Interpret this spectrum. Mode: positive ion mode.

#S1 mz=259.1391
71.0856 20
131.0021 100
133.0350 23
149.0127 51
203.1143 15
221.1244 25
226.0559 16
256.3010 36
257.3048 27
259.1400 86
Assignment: Formula: undetermined. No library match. Eluted at 18.2 min.

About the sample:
Acquired on: maXis
Preparation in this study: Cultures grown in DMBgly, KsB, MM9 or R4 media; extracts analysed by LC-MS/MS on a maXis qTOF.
This injection: run type: medium control; medium: DMBgly
Dataset: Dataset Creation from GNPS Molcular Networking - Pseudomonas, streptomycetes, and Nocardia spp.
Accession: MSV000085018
